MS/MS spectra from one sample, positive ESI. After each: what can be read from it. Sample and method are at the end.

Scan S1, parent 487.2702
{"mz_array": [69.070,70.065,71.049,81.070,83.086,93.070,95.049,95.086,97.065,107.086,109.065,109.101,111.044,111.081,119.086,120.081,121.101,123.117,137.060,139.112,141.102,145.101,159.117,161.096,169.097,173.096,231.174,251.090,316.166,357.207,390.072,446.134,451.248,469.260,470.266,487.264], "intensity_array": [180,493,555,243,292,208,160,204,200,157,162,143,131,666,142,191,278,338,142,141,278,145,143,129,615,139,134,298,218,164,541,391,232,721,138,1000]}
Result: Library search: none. Tentative formulas, best first: C29H35N4O3+ (score 0.51, explains 84%). Top candidate: [M+H]+ of C29H34N4O3. Under C29H35N4O3+: peaks explained: 469.260 C29H33N4O2+, 451.248 C29H31N4O+, 357.207 C23H25N4+, 316.166 C17H22N3O3+, 231.174 C16H23O+, 173.096 C12H13O+, 169.097 C8H13N2O2+, 161.096 C11H13O+, 159.117 C12H15+, 145.101 C11H13+, 141.102 C7H13N2O+, 139.112 C9H15O+, 137.060 C8H9O2+, 123.117 C9H15+, 121.101 C9H13+, 120.081 C8H10N+, 119.086 C9H11+, 111.081 C7H11O+, 111.044 C6H7O2+, 109.101 C8H13+, 109.065 C7H9O+, 107.086 C8H11+, 97.065 C6H9O+, 95.086 C7H11+, 95.049 C6H7O+, 93.070 C7H9+, 83.086 C6H11+, 81.070 C6H9+, 71.049 C4H7O+, 70.065 C4H8N+, 69.070 C5H9+. Precursor loses H2O to 469.260, 2 H2O to 451.248. Observed at 4.5 min.

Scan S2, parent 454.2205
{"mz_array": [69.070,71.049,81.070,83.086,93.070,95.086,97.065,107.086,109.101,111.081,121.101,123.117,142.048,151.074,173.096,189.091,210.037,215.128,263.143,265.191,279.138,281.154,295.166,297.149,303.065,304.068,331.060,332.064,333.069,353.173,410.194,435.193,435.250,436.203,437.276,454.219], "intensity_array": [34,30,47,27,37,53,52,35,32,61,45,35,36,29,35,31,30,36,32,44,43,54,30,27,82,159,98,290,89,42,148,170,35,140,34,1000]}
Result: Best ion formula, uncertain: C24H33NNaO6+. This scan alone may not settle the call. Observed at 4.5 min.

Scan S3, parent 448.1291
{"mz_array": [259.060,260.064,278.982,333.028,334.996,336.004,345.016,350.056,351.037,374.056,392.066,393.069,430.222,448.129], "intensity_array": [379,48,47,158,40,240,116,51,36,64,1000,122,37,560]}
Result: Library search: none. Tentative formulas, best first: C18H28NO8P2+ (score 0.36, explains 78%). Precursor loses C4H8 to 392.066. Observed at 4.5 min.

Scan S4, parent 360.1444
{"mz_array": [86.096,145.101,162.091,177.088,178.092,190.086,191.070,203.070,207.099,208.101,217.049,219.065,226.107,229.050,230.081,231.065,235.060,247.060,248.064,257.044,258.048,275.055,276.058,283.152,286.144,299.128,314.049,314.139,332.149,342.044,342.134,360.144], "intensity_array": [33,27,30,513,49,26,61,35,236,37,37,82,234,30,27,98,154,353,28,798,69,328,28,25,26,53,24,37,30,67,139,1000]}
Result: Best ion formula, uncertain: C19H22NO6+. Observed at 4.5 min.
Fragment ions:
86.096: C5H12N+
191.070: C11H11O3+ (loss of C8H11NO3)
203.070: C12H11O3+ (loss of C7H11NO3)
217.049: C12H9O4+ (loss of C7H13NO2)
219.065: C12H11O4+ (loss of C7H11NO2)
226.107: C11H16NO4+ (loss of C8H6O2)
231.065: C13H11O4+ (loss of C6H11NO2)
235.060: C12H11O5+ (loss of C7H11NO)
247.060: C13H11O5+ (loss of C6H11NO)
257.044: C14H9O5+ (loss of C5H13NO)
275.055: C14H11O6+ (loss of C5H11N)
299.128: C18H19O4+ (loss of CH3NO2)
314.139: C18H20NO4+ (loss of CH2O2)
342.134: C19H20NO5+ (loss of H2O)
360.144: C19H22NO6+ precursor

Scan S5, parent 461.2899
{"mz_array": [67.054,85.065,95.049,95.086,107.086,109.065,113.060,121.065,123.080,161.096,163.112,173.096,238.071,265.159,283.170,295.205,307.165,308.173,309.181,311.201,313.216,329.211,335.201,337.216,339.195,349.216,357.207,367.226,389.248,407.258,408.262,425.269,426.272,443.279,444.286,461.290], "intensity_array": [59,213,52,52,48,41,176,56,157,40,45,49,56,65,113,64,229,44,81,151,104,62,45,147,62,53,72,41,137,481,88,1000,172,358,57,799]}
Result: Ion C27H41O6+, likely [M+H]+ of C27H40O6; structure open. Observed at 4.5 min.
Fragment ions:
67.054: C5H7+
85.065: C5H9O+
95.049: C6H7O+
95.086: C7H11+
107.086: C8H11+
109.065: C7H9O+
113.060: C6H9O2+
121.065: C8H9O+
123.080: C8H11O+
163.112: C11H15O+
173.096: C12H13O+
283.170: C19H23O2+ (loss of C8H18O4)
295.205: C21H27O+ (loss of C6H14O5)
311.201: C21H27O2+ (loss of C6H14O4)
313.216: C21H29O2+ (loss of C6H12O4)
329.211: C21H29O3+ (loss of C6H12O3)
349.216: C24H29O2+ (loss of C3H12O4)
357.207: C22H29O4+ (loss of C5H12O2)
367.226: C24H31O3+ (loss of C3H10O3)
389.248: C27H33O2+ (loss of H8O4)
407.258: C27H35O3+ (loss of 3 H2O)
425.269: C27H37O4+ (loss of 2 H2O)
443.279: C27H39O5+ (loss of H2O)
461.290: C27H41O6+ precursor

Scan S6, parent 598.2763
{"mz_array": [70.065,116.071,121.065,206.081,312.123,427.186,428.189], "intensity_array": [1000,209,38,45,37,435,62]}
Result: Best ion formula, uncertain: C31H40N3O9+. Another ion of the same compound would help confirm this. Observed at 4.5 min.
Fragment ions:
70.065: C4H8N+
116.071: C5H10NO2+
206.081: C11H12NO3+
427.186: C23H27N2O6+ (loss of C8H13NO3)

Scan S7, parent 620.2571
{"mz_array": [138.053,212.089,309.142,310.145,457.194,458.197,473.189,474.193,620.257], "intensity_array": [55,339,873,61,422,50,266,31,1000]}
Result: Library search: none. Tentative formulas, best first: C31H39N3NaO9+ (score 0.23, explains 97%). Observed at 4.5 min.

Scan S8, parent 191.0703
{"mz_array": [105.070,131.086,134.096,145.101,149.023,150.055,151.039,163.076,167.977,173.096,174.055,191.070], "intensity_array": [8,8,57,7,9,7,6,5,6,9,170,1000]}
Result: Composition C11H11O3+; not identified further. This scan alone may not settle the call. Observed at 4.6 min.

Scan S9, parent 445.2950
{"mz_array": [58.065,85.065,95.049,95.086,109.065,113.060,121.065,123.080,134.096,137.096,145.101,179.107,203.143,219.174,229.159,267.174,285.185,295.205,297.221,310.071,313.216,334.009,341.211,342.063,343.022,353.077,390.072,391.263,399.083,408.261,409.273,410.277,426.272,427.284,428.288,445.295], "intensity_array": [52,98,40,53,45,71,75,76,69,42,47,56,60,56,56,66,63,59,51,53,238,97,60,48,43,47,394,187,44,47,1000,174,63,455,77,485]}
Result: Ion C27H41O5+, likely [M+H]+ of C27H40O5; structure open. Observed at 4.7 min.
Fragment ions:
85.065: C5H9O+
95.049: C6H7O+
95.086: C7H11+
109.065: C7H9O+
113.060: C6H9O2+
121.065: C8H9O+
123.080: C8H11O+
137.096: C9H13O+
145.101: C11H13+
179.107: C11H15O2+
203.143: C14H19O+
219.174: C15H23O+
229.159: C16H21O+
267.174: C19H23O+ (loss of C8H18O4)
285.185: C19H25O2+ (loss of C8H16O3)
295.205: C21H27O+ (loss of C6H14O4)
297.221: C21H29O+ (loss of C6H12O4)
313.216: C21H29O2+ (loss of C6H12O3)
341.211: C22H29O3+ (loss of C5H12O2)
391.263: C27H35O2+ (loss of 3 H2O)
409.273: C27H37O3+ (loss of 2 H2O)
427.284: C27H39O4+ (loss of H2O)
445.295: C27H41O5+ precursor

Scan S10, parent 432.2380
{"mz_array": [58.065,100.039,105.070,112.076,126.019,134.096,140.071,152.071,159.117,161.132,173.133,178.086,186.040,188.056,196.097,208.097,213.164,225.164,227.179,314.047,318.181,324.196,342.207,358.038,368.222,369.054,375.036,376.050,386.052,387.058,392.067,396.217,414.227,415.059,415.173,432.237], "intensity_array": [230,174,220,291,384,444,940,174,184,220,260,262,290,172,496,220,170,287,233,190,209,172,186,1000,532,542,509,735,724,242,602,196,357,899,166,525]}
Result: Best ion formula, uncertain: C24H34NO6+. This scan alone may not settle the call. Observed at 4.7 min.
Fragment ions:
58.065: C3H8N+
100.039: C4H6NO2+
105.070: C8H9+
112.076: C6H10NO+
126.019: C5H4NO3+
134.096: C9H12N+
140.071: C7H10NO2+
152.071: C8H10NO2+
159.117: C12H15+
161.132: C12H17+
173.133: C13H17+
178.086: C10H12NO2+
186.040: C7H8NO5+
188.056: C7H10NO5+
196.097: C10H14NO3+
208.097: C11H14NO3+
213.164: C16H21+
225.164: C17H21+
227.179: C17H23+
324.196: C21H26NO2+ (loss of C3H8O4)
342.207: C21H28NO3+ (loss of C3H6O3)
368.222: C23H30NO3+ (loss of CH2O2 + H2O)
396.217: C24H30NO4+ (loss of 2 H2O)
414.227: C24H32NO5+ (loss of H2O)
432.237: C24H34NO6+ precursor

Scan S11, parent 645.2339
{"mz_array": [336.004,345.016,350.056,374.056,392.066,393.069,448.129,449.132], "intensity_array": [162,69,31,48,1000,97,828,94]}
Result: Best ion formula, uncertain: C33H39O13+. The selected precursor is its M+2 isotope peak. Observed at 4.7 min.

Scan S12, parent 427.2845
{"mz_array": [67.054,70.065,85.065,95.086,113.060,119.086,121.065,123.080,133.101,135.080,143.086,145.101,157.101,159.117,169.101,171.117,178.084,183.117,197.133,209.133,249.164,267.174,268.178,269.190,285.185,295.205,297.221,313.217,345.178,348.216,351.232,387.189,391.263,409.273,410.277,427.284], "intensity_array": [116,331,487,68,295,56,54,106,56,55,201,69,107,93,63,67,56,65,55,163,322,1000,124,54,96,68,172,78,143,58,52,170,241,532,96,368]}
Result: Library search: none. No confident formula. Precursor loses H2O to 409.273, 2 H2O to 391.263. Low-mass fragments fit 171.117 C13H15+, 169.101 C13H13+, 159.117 C12H15+, 157.101 C12H13+, 145.101 C11H13+, 143.086 C11H11+, 135.080 C9H11O+, 133.101 C10H13+, 123.080 C8H11O+, 121.065 C8H9O+, 119.086 C9H11+, 113.060 C6H9O2+, 95.086 C7H11+, 85.065 C5H9O+, 70.065 C4H8N+, 67.054 C5H7+. Observed at 4.7 min.

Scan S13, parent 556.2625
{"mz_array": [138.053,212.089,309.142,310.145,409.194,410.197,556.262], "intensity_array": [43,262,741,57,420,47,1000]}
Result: Best ion formula, uncertain: C27H39N3NaO8+. Observed at 4.8 min.
Fragment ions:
138.053: C5H9NNaO2+
212.089: C8H15NNaO4+
309.142: C13H22N2NaO5+
409.194: C18H30N2NaO7+ (loss of C9H9NO)
556.262: C27H39N3NaO8+ precursor

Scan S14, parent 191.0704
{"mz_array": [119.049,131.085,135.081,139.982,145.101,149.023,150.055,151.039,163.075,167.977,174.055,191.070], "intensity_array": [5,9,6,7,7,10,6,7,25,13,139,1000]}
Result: Composition C11H11O3+; not identified further. This scan alone may not settle the call. Observed at 4.8 min.

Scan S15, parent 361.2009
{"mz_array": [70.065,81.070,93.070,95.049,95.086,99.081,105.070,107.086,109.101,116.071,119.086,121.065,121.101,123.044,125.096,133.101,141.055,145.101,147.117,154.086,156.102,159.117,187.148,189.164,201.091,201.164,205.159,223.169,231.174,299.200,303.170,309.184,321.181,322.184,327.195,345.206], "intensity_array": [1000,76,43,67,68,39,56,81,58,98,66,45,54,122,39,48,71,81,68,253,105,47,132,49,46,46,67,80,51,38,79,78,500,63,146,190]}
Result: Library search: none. No confident formula. Low-mass fragments fit 156.102 C8H14NO2+, 154.086 C8H12NO2+, 147.117 C11H15+, 145.101 C11H13+, 141.055 C7H9O3+, 123.044 C7H7O2+, 121.101 C9H13+, 119.086 C9H11+, 116.071 C5H10NO2+, 109.101 C8H13+, 107.086 C8H11+, 105.070 C8H9+, 95.086 C7H11+, 95.049 C6H7O+, 81.070 C6H9+, 70.065 C4H8N+. Observed at 4.8 min.

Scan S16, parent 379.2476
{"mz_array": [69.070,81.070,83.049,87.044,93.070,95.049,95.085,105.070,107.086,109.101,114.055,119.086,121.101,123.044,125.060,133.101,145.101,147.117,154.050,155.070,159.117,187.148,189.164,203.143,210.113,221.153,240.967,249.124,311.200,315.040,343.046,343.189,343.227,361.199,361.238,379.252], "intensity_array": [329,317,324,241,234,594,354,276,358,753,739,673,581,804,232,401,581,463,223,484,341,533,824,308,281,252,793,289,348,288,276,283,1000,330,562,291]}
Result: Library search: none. No confident formula. Precursor loses H2O to 361.238, 2 H2O to 343.227. Low-mass fragments fit 159.117 C12H15+, 155.070 C8H11O3+, 154.050 C7H8NO3+, 147.117 C11H15+, 145.101 C11H13+, 133.101 C10H13+, 125.060 C7H9O2+, 123.044 C7H7O2+, 121.101 C9H13+, 119.086 C9H11+, 114.055 C5H8NO2+, 109.101 C8H13+, 107.086 C8H11+, 105.070 C8H9+, 95.085 C7H11+, 95.049 C6H7O+, 93.070 C7H9+, 87.044 C4H7O2+, 83.049 C5H7O+, 81.070 C6H9+, 69.070 C5H9+. Observed at 4.8 min.

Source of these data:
Sample origin: Alternaria
Instrument: Q Exactive
Preparation in this study: 3 weeks solid Cheerios culture, ethyl acetate extraction, resuspended in 9:1 methanol-water with sulfadimethoxine; Vanquish C18 (Kinetex) reverse phase, Q Exactive Plus, positive ESI.
Run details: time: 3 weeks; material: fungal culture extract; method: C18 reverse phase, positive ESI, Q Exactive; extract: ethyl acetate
Study: Chemical and Genetic Fungal Diversity
